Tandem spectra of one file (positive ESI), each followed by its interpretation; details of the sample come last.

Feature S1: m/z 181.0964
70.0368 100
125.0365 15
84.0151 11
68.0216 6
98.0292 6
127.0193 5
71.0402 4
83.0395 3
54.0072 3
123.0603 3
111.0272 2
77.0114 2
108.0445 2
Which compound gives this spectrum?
The ion is C9H13N2O2+. This scan alone may not settle the call. Some main peaks are unassigned, so the spectrum may be mixed. It comes off at 62 s.

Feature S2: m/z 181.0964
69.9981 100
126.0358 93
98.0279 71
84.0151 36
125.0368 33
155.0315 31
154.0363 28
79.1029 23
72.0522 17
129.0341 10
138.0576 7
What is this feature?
The ion is C9H13N2O2+. This scan alone may not settle the call. It comes off at 63 s.

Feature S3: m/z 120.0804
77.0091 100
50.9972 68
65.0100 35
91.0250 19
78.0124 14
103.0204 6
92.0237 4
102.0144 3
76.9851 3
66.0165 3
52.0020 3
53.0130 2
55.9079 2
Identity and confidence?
Tentative composition C8H10N+. This scan alone may not settle the call. Some main peaks are unassigned, so the spectrum may be mixed. It comes off at 63 s.

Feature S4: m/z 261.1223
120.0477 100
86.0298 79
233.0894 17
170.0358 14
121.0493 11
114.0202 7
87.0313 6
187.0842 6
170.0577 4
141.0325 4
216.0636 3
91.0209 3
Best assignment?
The ion is C14H17N2O3+. This scan alone may not settle the call. It comes off at 64 s.

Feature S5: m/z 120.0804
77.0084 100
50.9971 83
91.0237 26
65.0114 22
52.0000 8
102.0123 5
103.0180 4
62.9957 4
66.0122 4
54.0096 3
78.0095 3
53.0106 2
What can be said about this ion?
Tentative composition C8H10N+. This scan alone may not settle the call. Some main peaks are unassigned, so the spectrum may be mixed. It comes off at 64 s.

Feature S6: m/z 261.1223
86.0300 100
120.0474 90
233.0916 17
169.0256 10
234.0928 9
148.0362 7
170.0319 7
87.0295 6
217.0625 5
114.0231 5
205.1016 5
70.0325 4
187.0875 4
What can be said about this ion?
Tentative composition C14H17N2O3+. This scan alone may not settle the call. It comes off at 66 s.

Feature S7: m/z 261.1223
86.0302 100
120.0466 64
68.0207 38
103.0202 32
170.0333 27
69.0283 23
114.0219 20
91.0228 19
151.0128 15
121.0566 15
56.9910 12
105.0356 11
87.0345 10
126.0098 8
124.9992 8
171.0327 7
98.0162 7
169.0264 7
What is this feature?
The ion is C14H17N2O3+. This scan alone may not settle the call. Some main peaks are unassigned, so the spectrum may be mixed. It comes off at 66 s.

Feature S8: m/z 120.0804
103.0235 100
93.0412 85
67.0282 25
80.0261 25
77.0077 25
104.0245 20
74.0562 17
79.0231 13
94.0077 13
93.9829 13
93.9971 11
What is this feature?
Tentative composition C8H10N+. This scan alone may not settle the call. It comes off at 66 s.

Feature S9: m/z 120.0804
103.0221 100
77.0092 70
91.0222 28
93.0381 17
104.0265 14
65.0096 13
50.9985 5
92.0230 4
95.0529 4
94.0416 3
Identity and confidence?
Tentative composition C8H10N+. Some main peaks are unassigned, so the spectrum may be mixed. It comes off at 66 s.

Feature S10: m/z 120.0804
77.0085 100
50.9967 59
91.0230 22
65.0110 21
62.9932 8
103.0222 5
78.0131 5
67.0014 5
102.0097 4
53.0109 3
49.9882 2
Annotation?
Tentative composition C8H10N+. This scan alone may not settle the call. Some main peaks are unassigned, so the spectrum may be mixed. It comes off at 66 s.

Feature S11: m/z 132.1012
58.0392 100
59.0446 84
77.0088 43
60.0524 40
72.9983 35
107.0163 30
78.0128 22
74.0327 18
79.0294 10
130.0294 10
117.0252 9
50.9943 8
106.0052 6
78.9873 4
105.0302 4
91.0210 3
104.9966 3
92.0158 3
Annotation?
The ion is C6H14NO2+. Some main peaks are unassigned, so the spectrum may be mixed. It comes off at 66 s.

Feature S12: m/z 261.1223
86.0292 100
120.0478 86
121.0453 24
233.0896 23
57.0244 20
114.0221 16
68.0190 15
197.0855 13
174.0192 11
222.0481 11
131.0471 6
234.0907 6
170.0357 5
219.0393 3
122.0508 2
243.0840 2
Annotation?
The ion is C14H17N2O3+. This scan alone may not settle the call. It comes off at 67 s.

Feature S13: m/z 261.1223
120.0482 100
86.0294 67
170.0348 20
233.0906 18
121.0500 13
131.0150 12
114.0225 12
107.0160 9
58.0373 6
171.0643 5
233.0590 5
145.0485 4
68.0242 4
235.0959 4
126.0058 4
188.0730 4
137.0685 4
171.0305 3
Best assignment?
The ion is C14H17N2O3+. This scan alone may not settle the call. Some main peaks are unassigned, so the spectrum may be mixed. It comes off at 67 s.

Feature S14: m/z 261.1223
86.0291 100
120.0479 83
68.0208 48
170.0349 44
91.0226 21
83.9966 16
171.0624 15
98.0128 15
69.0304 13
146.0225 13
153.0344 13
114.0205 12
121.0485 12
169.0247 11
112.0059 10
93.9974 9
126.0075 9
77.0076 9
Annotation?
The ion is C14H17N2O3+. This scan alone may not settle the call. Some main peaks are unassigned, so the spectrum may be mixed. It comes off at 67 s.

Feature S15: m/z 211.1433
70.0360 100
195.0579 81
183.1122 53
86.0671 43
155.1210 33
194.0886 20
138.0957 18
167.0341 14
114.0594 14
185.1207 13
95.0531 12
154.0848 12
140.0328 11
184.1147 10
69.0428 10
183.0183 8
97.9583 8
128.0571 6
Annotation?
Tentative composition C11H19N2O2+. This scan alone may not settle the call. It comes off at 67 s.

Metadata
Species: Antarctic bacteria
MS platform: Agilent QTOF
Medium: CGA
Treatment: sodium nitroprusside (SNP)
Dataset: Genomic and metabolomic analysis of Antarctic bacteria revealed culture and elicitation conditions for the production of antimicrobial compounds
